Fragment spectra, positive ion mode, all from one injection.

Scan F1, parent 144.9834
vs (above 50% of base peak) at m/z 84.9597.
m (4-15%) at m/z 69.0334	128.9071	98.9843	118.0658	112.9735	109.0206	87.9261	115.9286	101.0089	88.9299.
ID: Reads as inorganic or metal-containing ion. Estimated probability 0.80. tR 8.8 min.

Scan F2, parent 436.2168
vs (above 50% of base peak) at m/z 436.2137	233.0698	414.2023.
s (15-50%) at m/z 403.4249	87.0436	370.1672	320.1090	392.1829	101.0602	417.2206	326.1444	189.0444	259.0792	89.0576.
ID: No confident match or formula. tR 10.5 min.

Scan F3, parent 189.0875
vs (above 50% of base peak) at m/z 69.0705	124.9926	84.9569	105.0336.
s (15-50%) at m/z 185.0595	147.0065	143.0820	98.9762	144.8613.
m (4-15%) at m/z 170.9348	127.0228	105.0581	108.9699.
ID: Neutral losses: CH2O2 to 143.0820. tR 9.2 min.

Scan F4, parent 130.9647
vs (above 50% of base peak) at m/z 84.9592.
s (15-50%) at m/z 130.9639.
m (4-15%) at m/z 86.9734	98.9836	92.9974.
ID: Reads as inorganic or metal-containing ion. Estimated probability 0.80. tR 8.4 min.

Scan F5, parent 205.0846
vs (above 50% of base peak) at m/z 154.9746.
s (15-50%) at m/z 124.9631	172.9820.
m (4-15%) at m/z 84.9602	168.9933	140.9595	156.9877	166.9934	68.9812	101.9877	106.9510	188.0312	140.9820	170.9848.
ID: Reads as inorganic or metal-containing ion. Estimated probability 0.80. tR 8.3 min.

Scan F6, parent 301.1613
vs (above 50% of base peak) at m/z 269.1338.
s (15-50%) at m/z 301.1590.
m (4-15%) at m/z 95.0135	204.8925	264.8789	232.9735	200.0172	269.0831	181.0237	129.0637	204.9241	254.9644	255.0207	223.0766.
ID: Neutral losses: CH4O to 269.1338. tR 10.1 min.

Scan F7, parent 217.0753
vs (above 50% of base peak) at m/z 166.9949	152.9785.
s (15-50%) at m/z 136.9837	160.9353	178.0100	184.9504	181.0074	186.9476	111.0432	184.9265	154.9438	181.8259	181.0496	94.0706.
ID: No annotation. tR 8.9 min.

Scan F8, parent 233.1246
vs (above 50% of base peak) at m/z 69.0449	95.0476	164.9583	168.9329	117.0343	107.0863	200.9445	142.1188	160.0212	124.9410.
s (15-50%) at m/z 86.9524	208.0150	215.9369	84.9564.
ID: No annotation. tR 8.5 min.

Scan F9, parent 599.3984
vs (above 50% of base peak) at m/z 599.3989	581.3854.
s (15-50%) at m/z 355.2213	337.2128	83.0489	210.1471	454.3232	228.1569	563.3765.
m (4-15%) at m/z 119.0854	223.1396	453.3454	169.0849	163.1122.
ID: C30H55N4O8+; most likely C30H54N4O8 as [M+H]+. No structure assigned. A better scan would help confirm this. Estimated probability 0.91. tR 10.5 min.
Structure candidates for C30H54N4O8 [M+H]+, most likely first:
O=C(O)CCCCC(=O)NCCCCCCNC(=O)CCCCC(=O)NCCCCCCNC(=O)CCCCC(=O)O (in silico) 11%
O=C(O)CCCCCNC(=O)CCCCCNC(=O)CCCCCNC(=O)CCCCCNC(=O)CCCCC(=O)O 5%
O=C(O)CCCCCNC(=O)CCCCCNC(=O)CCCCC(=O)NCCCCCC(=O)NCCCCCC(=O)O 3%
not listed 81%
Peak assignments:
m/z 599.3989 C30H55N4O8+ (precursor)
m/z 581.3854 C30H53N4O7+
m/z 563.3765 C30H51N4O6+
m/z 355.2213 C18H31N2O5+
m/z 337.2128 C18H29N2O4+
m/z 223.1396 C7H19N4O4+
m/z 169.0849 C9H13O3+
m/z 163.1122 C11H15O+
m/z 119.0854 C9H11+
m/z 83.0489 C5H7O+

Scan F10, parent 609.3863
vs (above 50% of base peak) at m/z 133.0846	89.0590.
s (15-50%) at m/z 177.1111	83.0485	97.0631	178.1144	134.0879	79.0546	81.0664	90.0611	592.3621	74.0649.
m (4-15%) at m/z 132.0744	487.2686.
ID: [M+NH4]+ of C26H54O14, probably HO-PEG13-OH, OCCOCCOCCOCCOCCOCCOCCOCCOCCOCCOCCOCCOCCO. What was isolated is the M+1 isotope of that ion. Estimated probability 0.73. tR 9.4 min.

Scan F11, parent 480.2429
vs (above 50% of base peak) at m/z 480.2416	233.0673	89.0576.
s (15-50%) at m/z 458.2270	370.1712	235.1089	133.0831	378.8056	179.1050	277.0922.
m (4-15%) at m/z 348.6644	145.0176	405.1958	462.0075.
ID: Unknown. tR 10.8 min.

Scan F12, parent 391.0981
vs (above 50% of base peak) at m/z 391.0949.
s (15-50%) at m/z 177.0555	215.0489	199.0345	164.0377	283.0378	268.0805.
m (4-15%) at m/z 179.0674	183.0611	298.1201	294.9524	212.0241	179.0294	133.0591.
ID: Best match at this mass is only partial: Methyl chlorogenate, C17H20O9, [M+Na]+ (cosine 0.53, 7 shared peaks). Candidate ion formulas, none certain: C15H23N2O6S2+, score 0.17; C17H20N4O3PS+, score 0.09. tR 7.9 min.

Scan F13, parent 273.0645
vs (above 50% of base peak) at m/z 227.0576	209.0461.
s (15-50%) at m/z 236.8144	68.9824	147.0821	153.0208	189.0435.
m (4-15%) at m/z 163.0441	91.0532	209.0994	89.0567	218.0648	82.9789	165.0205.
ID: Candidate ion formulas, none certain: C9H13N4O4S+, score 0.29. Neutral losses: CH2O2 to 227.0576. tR 10.6 min.

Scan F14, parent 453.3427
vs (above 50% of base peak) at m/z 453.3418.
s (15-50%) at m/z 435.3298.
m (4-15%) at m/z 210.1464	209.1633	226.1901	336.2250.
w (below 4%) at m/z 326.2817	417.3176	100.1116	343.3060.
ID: [M+H]+ of C24H44N4O4; best candidate, uncertain: O=C1CCCCC(=O)NCCCCCCNC(=O)CCCCC(=O)NCCCCCCN1. Estimated probability 0.63. tR 9.5 min.
Structure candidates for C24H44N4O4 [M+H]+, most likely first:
O=C1CCCCC(=O)NCCCCCCNC(=O)CCCCC(=O)NCCCCCCN1 63%
O=C1CCCCCNC(=O)CCCCCNC(=O)CCCCCNC(=O)CCCCCN1 8%
not listed 29%
Peak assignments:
m/z 453.3418 C24H45N4O4+ (precursor)
m/z 435.3298 C24H43N4O3+
m/z 343.3060 C18H39N4O2+
m/z 336.2250 C18H30N3O3+
m/z 226.1901 C12H24N3O+
m/z 209.1633 C12H21N2O+
m/z 100.1116 C6H14N+

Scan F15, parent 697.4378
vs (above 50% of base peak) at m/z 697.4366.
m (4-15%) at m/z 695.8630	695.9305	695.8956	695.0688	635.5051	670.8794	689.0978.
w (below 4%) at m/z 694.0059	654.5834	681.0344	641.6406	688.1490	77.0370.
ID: Tentative composition C30H66NO16+. What was isolated is the M+1 isotope of that ion. tR 9.9 min.

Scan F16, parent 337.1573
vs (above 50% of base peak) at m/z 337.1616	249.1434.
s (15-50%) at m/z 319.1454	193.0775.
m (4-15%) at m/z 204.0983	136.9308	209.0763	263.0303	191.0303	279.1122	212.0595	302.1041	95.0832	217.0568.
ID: Neutral losses: H2O to 319.1454. tR 8.9 min.

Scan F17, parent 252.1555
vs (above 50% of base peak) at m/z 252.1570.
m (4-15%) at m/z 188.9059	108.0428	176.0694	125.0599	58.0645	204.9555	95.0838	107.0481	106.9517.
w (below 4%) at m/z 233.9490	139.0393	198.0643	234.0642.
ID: Not annotated. tR 9.0 min.

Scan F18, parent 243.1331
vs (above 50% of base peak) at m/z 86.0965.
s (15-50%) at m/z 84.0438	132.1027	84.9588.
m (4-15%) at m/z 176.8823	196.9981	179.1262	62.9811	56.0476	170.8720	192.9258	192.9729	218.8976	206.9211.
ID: Candidate ion formulas, none certain: C11H19N2O4+, score 0.53. Top candidate: [M+H]+ of C11H18N2O4. Under C11H19N2O4+: main product ions: 132.1027 C6H14NO2+, 86.0965 C5H12N+, 84.0438 C4H6NO+. tR 8.3 min.

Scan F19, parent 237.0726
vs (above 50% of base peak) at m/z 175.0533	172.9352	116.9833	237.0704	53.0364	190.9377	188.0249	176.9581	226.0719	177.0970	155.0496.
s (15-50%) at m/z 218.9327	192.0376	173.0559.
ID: Neutral losses: CH2O2 + H2O to 173.0559. tR 8.6 min.

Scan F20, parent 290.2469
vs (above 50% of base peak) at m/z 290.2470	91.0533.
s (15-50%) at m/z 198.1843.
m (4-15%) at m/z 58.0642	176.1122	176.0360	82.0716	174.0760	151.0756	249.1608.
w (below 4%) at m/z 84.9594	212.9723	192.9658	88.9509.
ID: Candidate ion formulas, none certain: C19H32NO+, score 0.56. Top candidate: [M+H]+ of C19H31NO. Under C19H32NO+: peaks explained: 198.1843 C12H24NO+, 91.0533 C7H7+, 58.0642 C3H8N+. tR 9.6 min.

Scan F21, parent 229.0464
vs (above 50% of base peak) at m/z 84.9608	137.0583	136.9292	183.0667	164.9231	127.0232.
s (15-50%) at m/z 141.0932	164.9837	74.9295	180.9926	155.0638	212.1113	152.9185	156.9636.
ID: No confident match or formula. tR 8.2 min.

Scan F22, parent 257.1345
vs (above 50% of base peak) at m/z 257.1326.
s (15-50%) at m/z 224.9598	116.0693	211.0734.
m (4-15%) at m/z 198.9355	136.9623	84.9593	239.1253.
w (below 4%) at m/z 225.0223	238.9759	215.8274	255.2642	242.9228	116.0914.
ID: Neutral losses: H2O to 239.1253. tR 9.0 min.

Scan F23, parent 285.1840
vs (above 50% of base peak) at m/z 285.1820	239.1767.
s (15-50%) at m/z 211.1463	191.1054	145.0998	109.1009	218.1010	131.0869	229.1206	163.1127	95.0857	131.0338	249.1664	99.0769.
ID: Ion formula C19H25O2+; adduct and structure open. tR 9.4 min.

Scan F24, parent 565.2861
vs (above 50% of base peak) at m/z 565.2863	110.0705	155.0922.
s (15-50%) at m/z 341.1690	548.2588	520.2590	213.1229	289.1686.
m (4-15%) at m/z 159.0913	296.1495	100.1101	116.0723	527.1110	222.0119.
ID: Candidate ion formulas, none certain: C27H41N4O9+, score 0.29. Neutral losses: NH3 to 548.2588. tR 8.7 min.

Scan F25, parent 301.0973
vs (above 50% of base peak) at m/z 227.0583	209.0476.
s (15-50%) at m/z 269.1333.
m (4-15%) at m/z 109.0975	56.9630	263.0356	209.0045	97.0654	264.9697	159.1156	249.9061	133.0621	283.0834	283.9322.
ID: [M+H]+ of C16H13FN2O3; best candidate, uncertain: Irloxacin, CCn1cc(C(=O)O)c(=O)c2cc(F)c(-n3cccc3)cc21. Estimated probability 0.58. tR 10.0 min.
Structure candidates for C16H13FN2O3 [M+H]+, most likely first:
Irloxacin, CCn1cc(C(=O)O)c(=O)c2cc(F)c(-n3cccc3)cc21 58%
not listed 42%
Peak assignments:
m/z 97.0654 C6H9O+

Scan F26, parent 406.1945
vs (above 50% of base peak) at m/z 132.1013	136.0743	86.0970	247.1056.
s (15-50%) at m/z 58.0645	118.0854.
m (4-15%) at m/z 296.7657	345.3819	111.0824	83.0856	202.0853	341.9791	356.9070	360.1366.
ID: Tentative composition C20H28N3O6+. Estimated probability 0.61. tR 9.2 min.
Peak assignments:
m/z 247.1056 C13H15N2O3+
m/z 202.0853 C12H12NO2+
m/z 136.0743 C8H10NO+
m/z 132.1013 C6H14NO2+
m/z 118.0854 C5H12NO2+
m/z 86.0970 C5H12N+
m/z 83.0856 C6H11+
m/z 58.0645 C3H8N+

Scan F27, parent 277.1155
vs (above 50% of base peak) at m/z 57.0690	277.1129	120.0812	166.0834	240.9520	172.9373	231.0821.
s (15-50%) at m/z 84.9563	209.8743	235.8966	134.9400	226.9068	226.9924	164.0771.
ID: No confident match or formula. tR 8.4 min.

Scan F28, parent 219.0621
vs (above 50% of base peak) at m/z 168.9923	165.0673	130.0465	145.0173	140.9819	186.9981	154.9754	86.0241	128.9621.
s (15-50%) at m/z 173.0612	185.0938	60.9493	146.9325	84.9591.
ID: Unknown. tR 8.3 min.

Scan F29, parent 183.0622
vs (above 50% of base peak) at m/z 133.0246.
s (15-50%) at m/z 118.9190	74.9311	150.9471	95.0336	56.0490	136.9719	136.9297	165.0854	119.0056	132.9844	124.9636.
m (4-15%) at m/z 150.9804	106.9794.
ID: Unknown. tR 8.8 min.

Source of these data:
Organism or sample type: Mus musculus
MS platform: 6545 Q-TOF LC/MS
This injection: extract: chloroform-methanol-water (1:3:1); latitude and longitude as deposited: 40.00 N, 83.02 W; treatment: ARDS, engineered EVs (IL10); material: bronchoalveolar lavage fluid; health: ARDS
Project: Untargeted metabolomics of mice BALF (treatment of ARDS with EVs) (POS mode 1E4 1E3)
